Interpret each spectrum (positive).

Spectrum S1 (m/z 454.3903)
Dominant: 85.0286 [C4H5O2+] | Major: 155.0107, 454.3890 [precursor] | Minor: 57.0705 [C4H9+], 60.0812 [C3H10N+], 69.0703 [C5H9+], 81.0701 [C6H9+], 83.0857 [C6H11+], 86.0320, 91.8916, 95.0856 [C7H11+], 98.9844, 109.1013 [C8H13+], 115.0367, 121.1013 [C9H13+], 135.1170 [C10H15+], 149.0234, 265.2530 [C18H33O+], 339.2897 [C21H39O3+] | Trace: 67.0546, 87.0441, 97.1014
Result: Best ion formula, uncertain: C27H52NO4+. tR 5.9 min.

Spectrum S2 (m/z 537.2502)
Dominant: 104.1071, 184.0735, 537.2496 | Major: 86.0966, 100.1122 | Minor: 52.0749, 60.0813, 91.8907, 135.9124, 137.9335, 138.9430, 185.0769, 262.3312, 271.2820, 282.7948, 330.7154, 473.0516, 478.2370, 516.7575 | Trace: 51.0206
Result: Ranked ion formulas (unconfirmed): C32H33N4O4+ (53% of fragment height). Small ions: 104.1071 C5H14NO+, 100.1122 C6H14N+, 86.0966 C5H12N+. Commonly read as 104.1071 (choline), though other structures fit. tR 5.9 min.

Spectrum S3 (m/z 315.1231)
Dominant: 149.0600 [C9H9O2+] | Major: 105.0337 [C7H5O+ benzoyl] | Minor: 150.0633 | Trace: 58.0657, 60.0448, 69.0702, 81.0701, 91.8920, 95.0856, 109.1013, 114.9924, 119.1086, 156.1824, 296.3329
Result: Likely Diethylene glycol dibenzoate, O=C(OCCOCCOC(=O)c1ccccc1)c1ccccc1 (C18H18O5, [M+H]+). tR 5.9 min.
Chance of each structure for C18H18O5 [M+H]+: 0.84 Diethylene glycol dibenzoate, O=C(OCCOCCOC(=O)c1ccccc1)c1ccccc1; 0.16 none of these

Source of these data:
Species: Mus musculus
MS platform: Q Exactive
Method: C18 positive mode DDA Q Exactive
Material: feces
Data set: Maternal Infant Mouse Antibiotics
